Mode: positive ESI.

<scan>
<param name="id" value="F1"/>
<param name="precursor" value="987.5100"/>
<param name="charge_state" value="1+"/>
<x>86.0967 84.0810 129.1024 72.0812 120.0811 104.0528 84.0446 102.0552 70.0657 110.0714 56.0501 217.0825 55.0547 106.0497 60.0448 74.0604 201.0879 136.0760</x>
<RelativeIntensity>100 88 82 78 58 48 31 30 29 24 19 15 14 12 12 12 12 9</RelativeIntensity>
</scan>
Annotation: Best ion formula, uncertain: C52H79N2O12S2+. This ion alone may not settle the call. Elutes at 270 s.
Fragment ions: 55.0547 C4H7+; 56.0501 C3H6N+; 60.0448 C2H6NO+; 70.0657 C4H8N+; 72.0812 C4H10N+; 74.0604 C3H8NO+; 84.0446 C4H6NO+; 84.0810 C5H10N+; 86.0967 C5H12N+; 102.0552 C4H8NO2+; 104.0528 C4H10NS+; 106.0497 C3H8NO3+; 120.0811 C8H10N+; 129.1024 C6H13N2O+; 136.0760 C8H10NO+; 201.0879 C8H13N2O4+

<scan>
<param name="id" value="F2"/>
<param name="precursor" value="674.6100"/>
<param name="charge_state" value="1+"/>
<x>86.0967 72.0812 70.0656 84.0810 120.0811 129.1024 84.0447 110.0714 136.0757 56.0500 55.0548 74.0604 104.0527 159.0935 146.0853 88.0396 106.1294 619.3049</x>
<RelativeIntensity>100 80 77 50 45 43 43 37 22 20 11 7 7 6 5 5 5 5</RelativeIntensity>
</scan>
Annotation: Fragments with one fitting formula: 136.0757 C8H10NO+, 129.1024 C6H13N2O+, 120.0811 C8H10N+, 110.0714 C5H8N3+, 88.0396 C3H6NO2+, 86.0967 C5H12N+, 84.0810 C5H10N+, 84.0447 C4H6NO+, 74.0604 C3H8NO+, 72.0812 C4H10N+, 70.0656 C4H8N+, 56.0500 C3H6N+, 55.0548 C4H7+. Elutes at 286 s.

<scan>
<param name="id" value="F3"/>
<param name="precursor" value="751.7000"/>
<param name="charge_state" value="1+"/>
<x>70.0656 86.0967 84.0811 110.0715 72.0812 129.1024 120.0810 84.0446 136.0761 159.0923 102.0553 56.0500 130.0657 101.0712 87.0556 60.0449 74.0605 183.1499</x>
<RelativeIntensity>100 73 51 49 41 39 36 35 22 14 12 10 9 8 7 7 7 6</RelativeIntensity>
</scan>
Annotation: Fragments with one fitting formula: 159.0923 C10H11N2+, 136.0761 C8H10NO+, 130.0657 C9H8N+, 129.1024 C6H13N2O+, 120.0810 C8H10N+, 110.0715 C5H8N3+, 102.0553 C4H8NO2+, 101.0712 C4H9N2O+, 87.0556 C3H7N2O+, 86.0967 C5H12N+, 84.0811 C5H10N+, 84.0446 C4H6NO+, 74.0605 C3H8NO+, 72.0812 C4H10N+, 70.0656 C4H8N+, 60.0449 C2H6NO+, 56.0500 C3H6N+. Elutes at 289 s.

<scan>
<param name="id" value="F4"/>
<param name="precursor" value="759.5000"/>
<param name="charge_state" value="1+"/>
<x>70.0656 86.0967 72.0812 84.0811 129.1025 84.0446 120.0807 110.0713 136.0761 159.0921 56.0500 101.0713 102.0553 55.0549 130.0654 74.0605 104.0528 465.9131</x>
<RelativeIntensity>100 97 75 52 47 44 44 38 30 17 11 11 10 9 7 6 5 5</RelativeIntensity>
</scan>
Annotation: Fragments with one fitting formula: 159.0921 C10H11N2+, 136.0761 C8H10NO+, 130.0654 C9H8N+, 129.1025 C6H13N2O+, 120.0807 C8H10N+, 110.0713 C5H8N3+, 102.0553 C4H8NO2+, 101.0713 C4H9N2O+, 86.0967 C5H12N+, 84.0811 C5H10N+, 84.0446 C4H6NO+, 74.0605 C3H8NO+, 72.0812 C4H10N+, 70.0656 C4H8N+, 56.0500 C3H6N+, 55.0549 C4H7+. Ranked ion formulas (unconfirmed): C39H71N2O12+ (87% of fragment height). Elutes at 314 s.

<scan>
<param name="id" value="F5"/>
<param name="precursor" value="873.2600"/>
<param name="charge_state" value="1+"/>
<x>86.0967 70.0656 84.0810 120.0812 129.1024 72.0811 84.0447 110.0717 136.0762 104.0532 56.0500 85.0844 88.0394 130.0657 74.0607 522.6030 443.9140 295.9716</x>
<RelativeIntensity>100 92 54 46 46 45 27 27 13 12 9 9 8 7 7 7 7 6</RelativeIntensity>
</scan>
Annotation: Fragments with one fitting formula: 136.0762 C8H10NO+, 130.0657 C9H8N+, 129.1024 C6H13N2O+, 120.0812 C8H10N+, 110.0717 C5H8N3+, 88.0394 C3H6NO2+, 86.0967 C5H12N+, 84.0810 C5H10N+, 84.0447 C4H6NO+, 74.0607 C3H8NO+, 72.0811 C4H10N+, 70.0656 C4H8N+, 56.0500 C3H6N+. Elutes at 331 s.

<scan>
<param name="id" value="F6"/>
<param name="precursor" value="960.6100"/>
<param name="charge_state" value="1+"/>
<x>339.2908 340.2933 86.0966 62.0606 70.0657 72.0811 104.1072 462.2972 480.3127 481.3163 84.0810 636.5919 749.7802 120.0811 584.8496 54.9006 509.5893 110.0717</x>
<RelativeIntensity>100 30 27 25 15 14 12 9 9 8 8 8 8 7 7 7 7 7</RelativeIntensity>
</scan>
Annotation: Ion formula C46H93N2O14P2+; adduct and structure open. What was isolated is the M+1 isotope of that ion. Elutes at 378 s.

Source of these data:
Organism: Mus musculus
Acquired on: Q Exactive
This injection: method: reverse phase C18, positive ESI, Q Exactive; material: esophagus; extract: methanol-water (1:1)
Title: ABX 3D Mouse Plates 1-16
